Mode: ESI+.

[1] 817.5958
strong (>30%): 355.2632 [C24H35O2+] 373.2737 [C24H37O3+]
medium (5-30%): 337.2534 356.2671 374.2766 391.2841 [C24H39O4+]
weak (<5%): 357.2706 375.2784 392.2869
Call: Best ion formula, uncertain: C48H81O10+. A better scan would help confirm this. Observed at 274 s.
Candidates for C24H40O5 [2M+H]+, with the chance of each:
Muricholic acid, CC(CCC(=O)O)C1CCC2C3C(O)C(O)C4CC(O)CCC4(C)C3CCC12C: 0.30
CC(CCC(=O)O)C1CCC2C3C(O)CC4CC(O)CCC4(C)C3C(O)CC12C: 0.05
none of these: 0.65

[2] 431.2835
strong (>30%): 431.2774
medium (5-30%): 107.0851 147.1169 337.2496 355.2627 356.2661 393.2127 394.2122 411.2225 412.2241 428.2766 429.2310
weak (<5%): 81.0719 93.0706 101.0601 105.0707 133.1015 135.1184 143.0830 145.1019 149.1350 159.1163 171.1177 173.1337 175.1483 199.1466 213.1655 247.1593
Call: Best ion formula, uncertain: C24H40NaO5+. A better scan would help confirm this. Observed at 274 s.

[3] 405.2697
strong (>30%): 107.0851 [C8H11+] 145.1008 [C11H13+] 159.1171 [C12H15+] 185.1321 [C14H17+] 195.1166 [C15H15+] 197.1329 [C15H17+] 209.1331 [C16H17+] 211.1477 [C16H19+] 223.1467 243.1384 [C16H19O2+] 305.2253 [C23H29+] 323.2370 [C23H31O+ (CH6O4 lost)] 351.2320 [C24H31O2+ (3 H2O lost)] 352.2350 369.2419 [C24H33O3+ (2 H2O lost)]
medium (5-30%): 95.0853 [C7H11+] 119.0841 [C9H11+] 131.0845 [C10H11+] 147.1160 [C11H15+] 157.1001 [C12H13+] 169.0998 [C13H13+] 171.1164 [C13H15+] 173.1304 [C13H17+] 229.1566 [C16H21O+] 237.1628 249.1653 [C12H25O5+] 306.2268 333.2222 [C24H29O+ (H8O4 lost)]
Call: Best ion formula, uncertain: C24H37O5+. A better scan would help confirm this. Observed at 278 s.
Candidates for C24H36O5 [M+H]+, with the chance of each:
7beta-hydroxy-3,12-dioxo-5beta-cholan-24-oate, CC(CCC(=O)O)C1CCC2C3C(O)CC4CC(=O)CCC4(C)C3CC(=O)C12C: 0.26
3alpha,12alpha-Dihydroxy-6-oxo-5beta-chol-7-en-24-oic Acid, CC(CCC(=O)O)C1CCC2C3=CC(=O)C4CC(O)CCC4(C)C3CC(O)C21C: 0.09
none of these: 0.65

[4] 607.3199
strong (>30%): 166.0859 [C9H12NO2+] 180.1025 [C10H14NO2+] 291.1727 [C21H23O+]
medium (5-30%): 148.0756 [C9H10NO+] 167.0911 181.1063 231.1484 [C14H19N2O+] 273.1586 [C16H21N2O2+] 274.1631 [C13H24NO5+] 287.1378 [C16H19N2O3+] 299.1472 301.1519 303.1701 306.1541 [C13H24NO7+] 329.1504 351.2337 357.1465 358.1578 [C15H24N3O7+] 361.1781 452.2098 461.2239 480.1420 480.2141 482.2159 [C27H32NO7+] 494.1213 541.6290
Call: Best ion formula, uncertain: C33H43N4O7+. Observed at 286 s.

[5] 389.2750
strong (>30%): 93.0696 [C7H9+] 95.0851 [C7H11+] 105.0698 [C8H9+] 107.0842 [C8H11+] 119.0849 [C9H11+] 121.1013 [C9H13+] 131.0842 [C10H11+] 133.1012 [C10H13+] 143.0852 [C11H11+] 145.1008 [C11H13+] 147.1153 [C11H15+] 157.1012 [C12H13+] 159.1160 [C12H15+] 169.1006 [C13H13+] 171.1165 [C13H15+] 183.1160 [C14H15+] 185.1333 [C14H17+] 187.1122 [C13H15O+] 197.1320 [C15H17+] 199.1475 [C15H19+] 209.1331 [C16H17+] 211.1473 [C16H19+] 225.1634 [C17H21+] 227.1438 [C16H19O+] 235.1497 317.2281 [C24H29+ (H8O4 lost)] 335.2365 [C24H31O+ (3 H2O lost)] 353.2472 [C24H33O2+ (2 H2O lost)]
Call: Best ion formula, uncertain: C24H37O4+. Likely class: Steroids and steroid derivatives. A better scan would help confirm this. Observed at 294 s.
Candidates, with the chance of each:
3,7-Diketocholanic acid, CC(CCC(=O)O)C1CCC2C3C(=O)CC4CC(=O)CCC4(C)C3CCC12C as [M+H]+: 0.08
3,12-Diketocholanic acid, CC(CCC(=O)O)C1CCC2C3CCC4CC(=O)CCC4(C)C3CC(=O)C12C as [M+H]+: 0.06
7-Ketodeoxycholic acid, CC(CCC(=O)O)C1CCC2C3C(=O)CC4CC(O)CCC4(C)C3CC(O)C12C as [M+H-H2O]+: 0.05
7,12-Dioxo-5beta-cholan-24-oic acid, CC(CCC(=O)O)C1CCC2C3C(=O)CC4CCCCC4(C)C3CC(=O)C12C as [M+H]+: 0.03
none of these: 0.78

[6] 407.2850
strong (>30%): 145.0990 [C11H13+] 197.1330 [C15H17+] 213.1657 243.1382 307.2400 [C23H31+] 353.2471 [C24H33O2+ (3 H2O lost)]
medium (5-30%): 105.0713 107.0861 [C8H11+] 119.0857 [C9H11+] 159.1182 183.1152 [C14H15+] 185.1324 [C14H17+] 198.1389 199.1485 [C15H19+] 209.1300 [C16H17+] 211.1478 [C16H19+] 225.1643 227.1444 244.1429 285.1843 305.2252 [C23H29+] 308.2446 323.2385 [C23H31O+ (CH8O4 lost)] 333.2168 335.2379 [C24H31O+ (H8O4 lost)] 336.2401 351.2295 369.2410
Call: Best ion formula, uncertain: C24H39O5+. A better scan would help confirm this. Observed at 294 s.

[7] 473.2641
strong (>30%): 357.2796 [C21H41O2S+]
medium (5-30%): 81.0695 [C6H9+] 95.0888 107.0818 119.0863 [C9H11+] 133.0984 135.1143 [C10H15+] 149.1306 [C11H17+] 161.1370 163.1482 [C12H19+] 164.1507 173.1271 175.1493 195.1354 [C12H19O2+] 207.1361 [C13H19O2+] 221.1519 [C14H21O2+] 243.1758 247.1695 261.1825 [C17H25O2+] 275.2000 289.2151 358.2802 359.2815 456.3283
weak (<5%): 86.0595 93.0699 [C7H9+] 181.1243 257.2244 [C19H29+]
Call: [M+H]+ of C24H40O7S; probably Ursodeoxycholic acid 3-sulfate, CC(CCC(=O)O)C1CCC2C3C(O)CC4CC(OS(=O)(=O)O)CCC4(C)C3CCC12C or a near isomer. Likely class: Steroids and steroid derivatives. Observed at 307 s.

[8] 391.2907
strong (>30%): 119.0845 [C9H11+] 145.0999 [C11H13+] 159.1158 [C12H15+] 161.1311 [C12H17+] 199.1467 [C15H19+] 213.1633 [C16H21+] 355.2627 [C24H35O2+ (2 H2O lost)] 356.2661
medium (5-30%): 91.0545 [C7H7+] 105.0709 [C8H9+] 107.0845 [C8H11+] 109.1030 131.0833 [C10H11+] 133.1002 [C10H13+] 147.1181 157.1003 [C12H13+] 171.1116 173.1312 [C13H17+] 175.1134 175.1488 [C13H19+] 183.1163 [C14H15+] 185.1340 193.1221 [C12H17O2+] 201.1615 [C15H21+] 227.1436 227.1805 [C17H23+] 241.1958 [C18H25+] 371.2536
Call: Best ion formula, uncertain: C24H39O4+. A better scan would help confirm this. Observed at 312 s.
Candidates, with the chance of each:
CC(CCC(=O)O)C1CCC2C3CC(=O)C4CC(O)CCC4(C)C3CCC12C as [M+H]+: 0.11
3beta,7beta-Dihydroxychol-5-en-24-oic Acid, CC(CCC(=O)O)C1CCC2C3C(O)C=C4CC(O)CCC4(C)C3CCC12C as [M+H]+: 0.04
Muricholic acid, CC(CCC(=O)O)C1CCC2C3C(O)C(O)C4CC(O)CCC4(C)C3CCC12C as [M+H-H2O]+: 0.03
12alpha-hydroxy-3-oxo-5beta-cholan-24-oate, CC(CCC(=O)O)C1CCC2C3CCC4CC(=O)CCC4(C)C3CC(O)C12C as [M+H]+: 0.03
none of these: 0.79

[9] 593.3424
strong (>30%): 180.1016 [C10H14NO2+] 303.1699
medium (5-30%): 124.0758 [C7H10NO+] 181.1048 304.1753 343.1669 344.1714 468.2488
weak (<5%): 164.0711 345.1760
Call: C33H45N4O6+; most likely C33H44N4O6 as [M+H]+. No structure assigned. A better scan would help confirm this. Observed at 316 s.
Candidates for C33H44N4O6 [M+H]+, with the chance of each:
Urobilinogen, CCC1=C(C)C(Cc2[nH]c(Cc3[nH]c(CC4NC(=O)C(C)=C4CC)c(C)c3CCC(=O)O)c(CCC(=O)O)c2C)NC1=O: 0.34
CCC1=C(C)C(Cc2[nH]c(Cc3[nH]c(CC4NC(=O)C(CC)=C4C)c(C)c3CCC(=O)O)c(CCC(=O)O)c2C)NC1=O: 0.04
none of these: 0.62

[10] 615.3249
strong (>30%): 202.0837 313.1523 325.1519
medium (5-30%): 180.1016 [C10H14NO2+] 303.1699 314.1550 326.1538 490.2290
weak (<5%): 146.0558 147.0602 188.0677 190.0848 203.0871 281.1623 365.1360 366.1485 367.1633 491.2390
Call: Tentatively Urobilinogen, CCC1=C(C)C(Cc2[nH]c(Cc3[nH]c(CC4NC(=O)C(C)=C4CC)c(C)c3CCC(=O)O)c(CCC(=O)O)c2C)NC1=O (C33H44N4O6, [M+Na]+). Likely class: Tetrapyrroles and derivatives. A better scan would help confirm this. Observed at 318 s.
Candidates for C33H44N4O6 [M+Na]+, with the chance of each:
Urobilinogen, CCC1=C(C)C(Cc2[nH]c(Cc3[nH]c(CC4NC(=O)C(C)=C4CC)c(C)c3CCC(=O)O)c(CCC(=O)O)c2C)NC1=O: 0.69
CCC1=C(C)C(Cc2[nH]c(Cc3[nH]c(CC4NC(=O)C(CC)=C4C)c(C)c3CCC(=O)O)c(CCC(=O)O)c2C)NC1=O: 0.07
none of these: 0.24

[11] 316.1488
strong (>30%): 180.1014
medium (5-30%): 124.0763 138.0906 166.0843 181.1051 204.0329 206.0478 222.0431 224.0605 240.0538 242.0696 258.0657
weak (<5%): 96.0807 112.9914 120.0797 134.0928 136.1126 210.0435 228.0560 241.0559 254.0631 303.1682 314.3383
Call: Probably not a sample metabolite as such: calcium adduct ion, CaC13H26NO5+. Observed at 318 s.

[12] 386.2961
strong (>30%): 95.0850 [C7H11+] 97.0635 [C6H9O+]
medium (5-30%): 81.0703 [C6H9+] 93.0686 [C7H9+] 105.0707 [C8H9+] 107.0858 [C8H11+] 109.0642 [C7H9O+] 109.1012 [C8H13+] 119.0838 [C9H11+] 121.0627 [C8H9O+] 121.1021 [C9H13+] 123.0816 [C8H11O+] 125.0583 [C7H9O2+] 131.0857 [C10H11+] 133.1040 145.1008 [C11H13+] 147.1167 [C11H15+] 157.1022 [C12H13+] 159.1161 [C12H15+] 163.1113 [C11H15O+] 171.1155 [C13H15+] 175.1133 185.1330 [C14H17+] 211.1438 213.1610 215.1425 353.2455 386.2914 [precursor]
Call: Ion formula C21H40NO5+; adduct and structure open. A better scan would help confirm this. Observed at 322 s.

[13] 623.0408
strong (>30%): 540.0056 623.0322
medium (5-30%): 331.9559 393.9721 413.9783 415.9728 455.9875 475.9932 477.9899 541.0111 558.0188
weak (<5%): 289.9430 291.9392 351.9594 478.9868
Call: Likely inorganic or metal-containing ion. A better scan would help confirm this. Observed at 350 s.

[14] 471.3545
strong (>30%): 121.1006 [C9H13+] 135.1170 [C10H15+] 175.1478 [C13H19+] 189.1617 [C14H21+] 235.1694 [C15H23O2+] 271.2068 [C19H27O+] 317.2098 [C20H29O3+]
medium (5-30%): 93.0688 [C7H9+] 95.0853 [C7H11+] 107.0836 [C8H11+] 109.1022 [C8H13+] 119.0862 [C9H11+] 123.1161 [C9H15+] 147.1154 [C11H15+] 149.0959 [C10H13O+] 149.1319 [C11H17+] 159.1168 [C12H15+] 161.1320 [C12H17+] 165.0909 [C10H13O2+] 190.1680 217.1566 [C15H21O+] 236.1729 245.1917 263.1709 267.2009 318.2134 407.3387 453.3342 [C30H45O3+ (H2O lost)]
Call: Likely enoxolone, CC1(C(=O)O)CCC2(C)CCC3(C)C(=CC(=O)C4C5(C)CCC(O)C(C)(C)C5CCC43C)C2C1 (C30H46O4, [M+H]+). A better scan would help confirm this. Observed at 412 s.
Candidates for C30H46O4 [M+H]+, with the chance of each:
enoxolone, CC1(C(=O)O)CCC2(C)CCC3(C)C(=CC(=O)C4C5(C)CCC(O)C(C)(C)C5CCC43C)C2C1: 0.73
none of these: 0.27

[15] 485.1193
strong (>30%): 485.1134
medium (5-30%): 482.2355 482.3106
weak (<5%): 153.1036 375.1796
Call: Best ion formula, uncertain: C23H21F3N2NaO3S+. Another ion of the same compound would help confirm this. Observed at 468 s.

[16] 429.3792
strong (>30%): 165.0907 [C10H13O2+]
medium (5-30%): 137.0951 [C9H13O+] 166.0939 205.1200 [C13H17O2+]
weak (<5%): 80.9466 152.0829 173.0975 184.8870 427.3078
Call: Best ion formula, uncertain: C29H49O2+. A better scan would help confirm this. Observed at 535 s.
Candidates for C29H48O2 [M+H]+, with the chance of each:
Cc1c(C)c2c(c(C)c1O)CCC(C)(C=CCC(C)CCCC(C)CCCC(C)C)O2: 0.14
Cc1c(C)c2c(c(C)c1O)CCC(C)(CCCC(C)CCCC(C)CCC1CC1C)O2: 0.04
C=C(C)C(CCC(C)CCCC(C)C)CCC1(C)CCc2c(C)c(O)c(C)c(C)c2O1: 0.03
none of these: 0.79

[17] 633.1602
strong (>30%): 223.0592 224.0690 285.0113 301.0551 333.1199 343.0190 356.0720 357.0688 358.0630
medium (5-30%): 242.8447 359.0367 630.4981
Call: Likely siloxane background ion. A better scan would help confirm this. Observed at 541 s.

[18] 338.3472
strong (>30%): 69.0700 [C5H9+] 81.0700 [C6H9+] 83.0856 [C6H11+] 93.0693 [C7H9+] 95.0856 [C7H11+] 97.1007 [C7H13+] 100.0753 [C5H10NO+] 107.0846 [C8H11+] 109.1011 [C8H13+] 121.1006 [C9H13+] 135.1165 [C10H15+]
medium (5-30%): 71.0847 [C5H11+] 72.0808 [C4H10N+] 79.0542 [C6H7+] 83.0486 [C5H7O+] 85.1009 [C6H13+] 86.0578 [C4H8NO+] 88.0752 [C4H10NO+] 97.0637 [C6H9O+] 111.0795 [C7H11O+] 111.1170 [C8H15+] 114.0906 [C6H12NO+] 123.1156 [C9H15+] 128.1079 [C7H14NO+] 139.1111 [C9H15O+] 149.1302 [C11H17+] 296.3348 303.3081
Call: C22H44NO+; most likely C22H43NO as [M+H]+. No structure assigned. A better scan would help confirm this. Observed at 583 s.

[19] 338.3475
strong (>30%): 69.0695 [C5H9+] 79.0547 [C6H7+] 81.0696 [C6H9+] 83.0860 [C6H11+] 93.0701 [C7H9+] 95.0852 [C7H11+] 97.0640 [C6H9O+] 97.1005 [C7H13+] 100.0752 [C5H10NO+] 107.0856 [C8H11+] 109.0998 [C8H13+] 111.0799 [C7H11O+] 121.0996 [C9H13+] 125.0953 [C8H13O+] 135.1158 [C10H15+] 149.1312 [C11H17+]
medium (5-30%): 67.0546 [C5H7+] 71.0857 [C5H11+] 83.0485 [C5H7O+] 86.0598 [C4H8NO+] 91.0539 [C7H7+] 111.1160 [C8H15+] 114.0906 [C6H12NO+] 123.1155 [C9H15+] 128.1080 [C7H14NO+] 153.1270 [C10H17O+] 156.1369 [C9H18NO+] 303.3020 [C22H39+ (H2O + NH3 lost)]
Call: C22H44NO+; most likely C22H43NO as [M+H]+. No structure assigned. Observed at 612 s.

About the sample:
Organism or sample type: Homo sapiens
Instrument: maXis
Preparation in this study: Fecal extracts analysed by C18 reversed-phase UHPLC coupled to a high-resolution Q-Exactive mass spectrometer.
Sample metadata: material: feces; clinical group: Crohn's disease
Dataset: IBD Severity Part 2 Human Samples
MassIVE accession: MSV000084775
